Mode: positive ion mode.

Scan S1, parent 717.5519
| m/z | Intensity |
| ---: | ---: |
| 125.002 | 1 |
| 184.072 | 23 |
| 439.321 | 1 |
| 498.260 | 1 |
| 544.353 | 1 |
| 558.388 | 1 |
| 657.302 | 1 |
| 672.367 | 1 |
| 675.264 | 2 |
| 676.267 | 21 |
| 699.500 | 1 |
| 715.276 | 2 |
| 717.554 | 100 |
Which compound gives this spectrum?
Ion C39H78N2O7P+, likely [M+H]+ of C39H77N2O7P; structure open. (p = 0.71). RT = 218 s

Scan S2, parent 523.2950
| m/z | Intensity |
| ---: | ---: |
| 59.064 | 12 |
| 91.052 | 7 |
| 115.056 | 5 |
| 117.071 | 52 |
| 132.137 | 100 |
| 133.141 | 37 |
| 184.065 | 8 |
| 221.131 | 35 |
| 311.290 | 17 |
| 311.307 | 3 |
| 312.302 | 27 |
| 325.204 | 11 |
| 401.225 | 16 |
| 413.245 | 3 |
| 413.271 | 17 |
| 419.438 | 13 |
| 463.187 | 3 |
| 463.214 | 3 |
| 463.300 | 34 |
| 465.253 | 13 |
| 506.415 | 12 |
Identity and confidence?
By mass alone: 132.137 C7H18NO+, 117.071 C9H9+. No confident formula. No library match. RT = 233 s

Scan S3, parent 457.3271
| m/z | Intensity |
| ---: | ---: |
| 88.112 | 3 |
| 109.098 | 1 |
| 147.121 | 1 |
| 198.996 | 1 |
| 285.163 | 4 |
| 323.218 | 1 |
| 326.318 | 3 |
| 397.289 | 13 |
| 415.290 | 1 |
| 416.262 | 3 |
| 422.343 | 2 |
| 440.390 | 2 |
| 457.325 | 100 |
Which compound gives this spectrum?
The ion is C27H46NaO4+. This ion alone may not settle the call. RT = 234 s

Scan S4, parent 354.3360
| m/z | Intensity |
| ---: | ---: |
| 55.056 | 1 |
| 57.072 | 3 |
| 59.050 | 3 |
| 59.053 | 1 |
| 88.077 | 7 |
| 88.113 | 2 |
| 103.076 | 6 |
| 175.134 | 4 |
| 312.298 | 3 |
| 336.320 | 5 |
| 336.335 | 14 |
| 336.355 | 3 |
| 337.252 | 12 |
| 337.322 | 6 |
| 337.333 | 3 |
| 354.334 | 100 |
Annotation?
By mass alone: 103.076 C5H11O2+, 88.113 C5H14N+, 59.050 C3H7O+. No confident formula. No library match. RT = 239 s

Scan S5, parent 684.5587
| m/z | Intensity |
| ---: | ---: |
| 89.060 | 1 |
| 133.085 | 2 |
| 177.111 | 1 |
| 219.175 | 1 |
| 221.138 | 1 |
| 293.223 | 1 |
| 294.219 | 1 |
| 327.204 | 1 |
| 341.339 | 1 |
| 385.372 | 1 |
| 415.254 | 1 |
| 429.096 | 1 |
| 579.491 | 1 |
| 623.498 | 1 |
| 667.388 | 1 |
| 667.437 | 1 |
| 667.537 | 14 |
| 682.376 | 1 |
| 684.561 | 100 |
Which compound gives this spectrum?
Neutral losses: NH3 to 667.537. Tentatively CCCCCCCCCCCCCCCCCCOCCOCCOCCOCCOCCOCCOCCOCCOCCO or a related isomer (C36H74O10, [M+NH4]+). Class: Organooxygen compounds. (p = 0.52). RT = 254 s.
Chance of each structure for C36H74O10 [M+NH4]+: 52% CCCCCCCCCCCCCCCCCCOCCOCCOCCOCCOCCOCCOCCOCCOCCO | 48% not listed

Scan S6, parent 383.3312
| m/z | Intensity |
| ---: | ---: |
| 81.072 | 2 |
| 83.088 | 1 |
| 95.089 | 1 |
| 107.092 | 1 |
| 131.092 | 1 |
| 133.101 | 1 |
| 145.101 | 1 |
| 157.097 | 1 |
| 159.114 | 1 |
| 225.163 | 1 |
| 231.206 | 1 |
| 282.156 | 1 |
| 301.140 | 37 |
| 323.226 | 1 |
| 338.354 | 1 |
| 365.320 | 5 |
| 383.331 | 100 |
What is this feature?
Neutral losses: H2O to 365.320. Ion formula probably C27H43O+. Possibly formed in the source. RT = 270 s

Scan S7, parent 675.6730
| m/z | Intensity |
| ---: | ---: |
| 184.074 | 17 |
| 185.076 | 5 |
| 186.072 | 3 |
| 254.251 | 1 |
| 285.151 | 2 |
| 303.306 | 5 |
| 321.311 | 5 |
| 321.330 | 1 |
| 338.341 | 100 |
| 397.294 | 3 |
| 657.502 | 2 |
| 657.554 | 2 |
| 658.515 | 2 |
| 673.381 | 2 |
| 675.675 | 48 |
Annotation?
Probably FA 22:1 amide, C22H43NO, as [2M+H]+. This ion alone may not settle the call. (p = 0.89). RT = 273 s

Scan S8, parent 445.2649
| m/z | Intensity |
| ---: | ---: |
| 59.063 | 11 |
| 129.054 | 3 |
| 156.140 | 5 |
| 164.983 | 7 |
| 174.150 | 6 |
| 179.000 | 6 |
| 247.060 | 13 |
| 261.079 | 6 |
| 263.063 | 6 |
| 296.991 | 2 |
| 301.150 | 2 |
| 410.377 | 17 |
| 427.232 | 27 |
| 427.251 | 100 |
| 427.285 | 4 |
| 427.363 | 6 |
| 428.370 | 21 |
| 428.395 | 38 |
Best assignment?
Ion formula probably C20H37N4O7+. The call may need more than this one scan. RT = 275 s

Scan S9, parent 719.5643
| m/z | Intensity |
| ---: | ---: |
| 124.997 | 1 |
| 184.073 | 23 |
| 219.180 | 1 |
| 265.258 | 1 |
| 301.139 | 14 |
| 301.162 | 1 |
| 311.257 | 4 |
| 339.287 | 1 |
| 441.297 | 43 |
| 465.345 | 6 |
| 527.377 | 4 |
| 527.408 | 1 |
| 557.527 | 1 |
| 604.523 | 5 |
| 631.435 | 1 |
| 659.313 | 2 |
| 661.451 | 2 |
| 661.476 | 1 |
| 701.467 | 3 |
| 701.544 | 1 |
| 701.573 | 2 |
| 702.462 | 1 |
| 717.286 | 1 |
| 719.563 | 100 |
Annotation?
Ion C39H80N2O7P+, likely [M+H]+ of C39H79N2O7P; structure open. This scan alone may not settle the call. (p = 0.75). RT = 276 s

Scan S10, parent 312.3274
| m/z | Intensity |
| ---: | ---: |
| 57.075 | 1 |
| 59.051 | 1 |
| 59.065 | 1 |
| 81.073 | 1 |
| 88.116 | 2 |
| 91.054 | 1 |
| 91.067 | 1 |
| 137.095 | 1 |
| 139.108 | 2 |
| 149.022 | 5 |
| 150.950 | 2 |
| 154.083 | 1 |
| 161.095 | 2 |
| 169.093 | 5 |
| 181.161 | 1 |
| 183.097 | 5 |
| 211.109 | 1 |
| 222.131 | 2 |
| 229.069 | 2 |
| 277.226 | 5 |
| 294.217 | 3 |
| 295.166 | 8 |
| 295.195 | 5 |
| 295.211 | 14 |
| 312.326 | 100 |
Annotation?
Ion formula probably C20H42NO+. The call may need more than this one scan. RT = 277 s

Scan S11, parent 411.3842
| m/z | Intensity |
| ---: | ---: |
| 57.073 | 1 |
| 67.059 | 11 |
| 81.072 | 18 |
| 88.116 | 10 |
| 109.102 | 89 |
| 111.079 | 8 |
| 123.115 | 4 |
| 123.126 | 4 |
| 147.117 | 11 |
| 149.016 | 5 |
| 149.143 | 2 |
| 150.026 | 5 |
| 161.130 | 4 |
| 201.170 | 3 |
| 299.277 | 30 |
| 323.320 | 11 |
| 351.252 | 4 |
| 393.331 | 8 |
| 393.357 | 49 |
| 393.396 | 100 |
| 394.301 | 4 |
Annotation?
Ion formula probably C26H51O3+. This scan alone may not settle the call. RT = 277 s

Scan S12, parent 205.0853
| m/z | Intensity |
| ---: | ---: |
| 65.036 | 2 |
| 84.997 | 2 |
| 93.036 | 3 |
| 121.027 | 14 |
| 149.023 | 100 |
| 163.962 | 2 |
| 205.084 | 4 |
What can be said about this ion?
Neutral losses: C4H8 to 149.023. The ion is C12H13O3+. (p = 1.00). RT = 280 s.
Chance of each structure for C12H14O4 [M+H-H2O]+: 30% Monobutyl phthalate, CCCCOC(=O)c1ccccc1C(=O)O | 70% not listed

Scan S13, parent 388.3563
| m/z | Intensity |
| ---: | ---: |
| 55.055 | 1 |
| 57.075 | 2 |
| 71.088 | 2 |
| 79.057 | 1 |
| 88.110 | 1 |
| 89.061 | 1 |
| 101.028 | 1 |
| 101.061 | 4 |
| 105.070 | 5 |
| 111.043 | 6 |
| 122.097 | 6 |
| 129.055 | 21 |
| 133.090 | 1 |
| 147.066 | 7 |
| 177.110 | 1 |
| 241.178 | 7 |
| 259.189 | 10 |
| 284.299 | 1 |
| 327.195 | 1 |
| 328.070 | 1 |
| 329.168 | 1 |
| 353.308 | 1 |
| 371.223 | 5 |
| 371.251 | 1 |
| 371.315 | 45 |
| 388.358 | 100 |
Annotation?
By mass alone: 129.055 C6H9O3+, 122.097 C8H12N+, 105.070 C8H9+. No confident formula. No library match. RT = 290 s

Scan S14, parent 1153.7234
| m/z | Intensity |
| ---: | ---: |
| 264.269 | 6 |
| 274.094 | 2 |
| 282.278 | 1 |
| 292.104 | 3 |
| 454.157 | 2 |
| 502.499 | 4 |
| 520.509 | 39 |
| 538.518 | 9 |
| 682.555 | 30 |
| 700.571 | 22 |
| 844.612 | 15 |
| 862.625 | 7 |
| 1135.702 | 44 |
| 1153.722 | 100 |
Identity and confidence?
Tentatively GM3 d18:1/16:0, CCCCCCCCCCCCCC=CC(O)C(COC1OC(CO)C(OC2OC(CO)C(O)C(OC3(C(=O)O)CC(O)C(NC(C)=O)C(C(O)C(O)CO)O3)C2O)C(O)C1O)NC(=O)CCCCCCCCCCCCCCC or a related isomer (C57H104N2O21, [M+H]+). Class: Sphingolipids. (p = 0.52). RT = 294 s.
Chance of each structure for C57H104N2O21 [M+H]+: 52% GM3 d18:1/16:0, CCCCCCCCCCCCCC=CC(O)C(COC1OC(CO)C(OC2OC(CO)C(O)C(OC3(C(=O)O)CC(O)C(NC(C)=O)C(C(O)C(O)CO)O3)C2O)C(O)C1O)NC(=O)CCCCCCCCCCCCCCC | 5% GM3 d20:1/14:0, CCCCCCCCCCCCCCCC=CC(O)C(COC1OC(CO)C(OC2OC(CO)C(O)C(OC3(C(=O)O)CC(O)C(NC(C)=O)C(C(O)C(O)CO)O3)C2O)C(O)C1O)NC(=O)CCCCCCCCCCCCC | 3% CCCCCCCCCCCCCC=CC(O)C(COC1OC(CO)C(O)C(OC2OC(CO)C(O)C(OC3(C(=O)O)CC(O)C(NC(C)=O)C(C(O)C(O)CO)O3)C2O)C1O)NC(=O)CCCCCCCCCCCCCCC | 40% not listed

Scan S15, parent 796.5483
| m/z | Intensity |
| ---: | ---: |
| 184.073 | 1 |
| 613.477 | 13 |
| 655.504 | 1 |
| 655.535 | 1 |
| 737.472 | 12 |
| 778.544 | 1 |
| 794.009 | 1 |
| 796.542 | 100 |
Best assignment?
Ion formula probably C42H80NNaO9P+. This scan alone may not settle the call. (p = 0.75). RT = 297 s

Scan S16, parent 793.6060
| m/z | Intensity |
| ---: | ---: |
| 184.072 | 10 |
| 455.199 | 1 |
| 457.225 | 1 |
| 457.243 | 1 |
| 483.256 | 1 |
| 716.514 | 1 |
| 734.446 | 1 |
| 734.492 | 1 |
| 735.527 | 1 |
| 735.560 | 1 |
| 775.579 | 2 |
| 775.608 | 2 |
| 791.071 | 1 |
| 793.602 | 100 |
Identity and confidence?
A weak lead: PC 34:1;O, C42H82NO9P, [M+NH4]+. This ion alone may not settle the call. (p = 0.52). RT = 299 s

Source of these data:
Source: Homo sapiens
Sample metadata: material: cells; medium: delipidated serum DMEM; strain: HuH-7_Lok; dose: 200 uM; treatment: BSA-oleic acid; genotype: TM6SF2 wild type overexpression; time: 24 hours; method: positive mode QTOF
Dataset: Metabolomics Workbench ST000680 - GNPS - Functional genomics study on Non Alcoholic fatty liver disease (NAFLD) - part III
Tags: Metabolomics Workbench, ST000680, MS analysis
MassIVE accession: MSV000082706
